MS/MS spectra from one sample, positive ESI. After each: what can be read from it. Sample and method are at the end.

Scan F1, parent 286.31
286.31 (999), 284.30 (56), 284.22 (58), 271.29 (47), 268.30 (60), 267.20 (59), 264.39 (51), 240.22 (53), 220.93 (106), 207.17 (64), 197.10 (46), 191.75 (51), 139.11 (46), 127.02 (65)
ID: Best ion formula, uncertain: C18H40NO+. This scan alone may not settle the call. Eluted at 523 s.

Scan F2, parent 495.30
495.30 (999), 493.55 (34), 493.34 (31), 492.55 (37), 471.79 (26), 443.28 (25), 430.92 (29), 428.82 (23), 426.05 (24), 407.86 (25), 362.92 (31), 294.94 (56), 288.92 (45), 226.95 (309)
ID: Composition C29H45NaO3P+; not identified further. This ion alone may not settle the call. Eluted at 603 s.

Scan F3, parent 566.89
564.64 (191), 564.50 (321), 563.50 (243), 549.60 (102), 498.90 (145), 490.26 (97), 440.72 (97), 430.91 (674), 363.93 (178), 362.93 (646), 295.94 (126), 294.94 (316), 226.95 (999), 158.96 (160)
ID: Likely inorganic or metal-containing ion. This scan alone may not settle the call. Eluted at 615 s.

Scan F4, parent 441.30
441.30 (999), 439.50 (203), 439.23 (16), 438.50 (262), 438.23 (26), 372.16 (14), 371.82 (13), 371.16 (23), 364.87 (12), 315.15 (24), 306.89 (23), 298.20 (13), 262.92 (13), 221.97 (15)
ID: Best ion formula, uncertain: C26H42NaO4+. This scan alone may not settle the call. Eluted at 636 s.

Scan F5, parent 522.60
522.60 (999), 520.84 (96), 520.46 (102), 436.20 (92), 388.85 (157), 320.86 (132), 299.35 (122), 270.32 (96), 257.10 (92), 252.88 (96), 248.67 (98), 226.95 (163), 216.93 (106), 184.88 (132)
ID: Best ion formula, uncertain: C36H76N+. This scan alone may not settle the call. Eluted at 637 s.

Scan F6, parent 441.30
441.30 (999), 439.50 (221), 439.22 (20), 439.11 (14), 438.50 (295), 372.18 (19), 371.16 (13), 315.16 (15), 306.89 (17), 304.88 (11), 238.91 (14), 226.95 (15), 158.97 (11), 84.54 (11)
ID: Best ion formula, uncertain: C26H42NaO4+. This scan alone may not settle the call. Eluted at 638 s.

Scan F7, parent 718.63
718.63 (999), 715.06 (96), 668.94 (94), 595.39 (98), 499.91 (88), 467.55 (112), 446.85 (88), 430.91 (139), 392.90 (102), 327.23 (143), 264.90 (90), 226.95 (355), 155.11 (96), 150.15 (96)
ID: Best ion formula, uncertain: C43H85NNaO5+. This ion alone may not settle the call. Eluted at 659 s.

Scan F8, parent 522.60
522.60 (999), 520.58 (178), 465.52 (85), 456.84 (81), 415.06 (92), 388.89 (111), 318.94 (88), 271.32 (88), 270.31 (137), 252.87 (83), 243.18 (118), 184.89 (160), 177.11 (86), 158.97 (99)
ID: Best ion formula, uncertain: C36H76N+. This scan alone may not settle the call. Eluted at 680 s.

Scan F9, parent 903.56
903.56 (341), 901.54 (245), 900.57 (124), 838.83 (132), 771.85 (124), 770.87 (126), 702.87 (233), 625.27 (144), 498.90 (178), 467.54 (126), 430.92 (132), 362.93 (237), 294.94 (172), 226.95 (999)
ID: Best ion formula, uncertain: C55H75N4O7+. This scan alone may not settle the call. Eluted at 730 s.

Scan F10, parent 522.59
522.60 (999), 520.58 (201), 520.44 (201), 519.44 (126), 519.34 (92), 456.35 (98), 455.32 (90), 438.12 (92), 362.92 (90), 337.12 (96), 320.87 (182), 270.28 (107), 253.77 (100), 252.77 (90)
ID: Best ion formula, uncertain: C36H76N+. This scan alone may not settle the call. Eluted at 731 s.

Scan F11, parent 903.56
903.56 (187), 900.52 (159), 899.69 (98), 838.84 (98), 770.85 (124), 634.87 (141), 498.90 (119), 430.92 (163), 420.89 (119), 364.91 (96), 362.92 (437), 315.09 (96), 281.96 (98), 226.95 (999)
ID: Best ion formula, uncertain: C55H75N4O7+. This scan alone may not settle the call. Eluted at 743 s.

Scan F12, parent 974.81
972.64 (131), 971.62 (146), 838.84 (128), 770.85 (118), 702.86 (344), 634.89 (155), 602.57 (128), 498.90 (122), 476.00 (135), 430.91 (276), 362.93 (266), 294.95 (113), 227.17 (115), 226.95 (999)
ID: Best ion formula, uncertain: C63H108NO6+. This scan alone may not settle the call. Eluted at 746 s.

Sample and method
Organism: Cyanobacteria
Acquired on: maXis
Preparation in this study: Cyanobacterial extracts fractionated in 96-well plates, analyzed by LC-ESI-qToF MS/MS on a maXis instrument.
Method: LC-ESI-qToF MS/MS, maXis
Dataset: Cyanobacteria
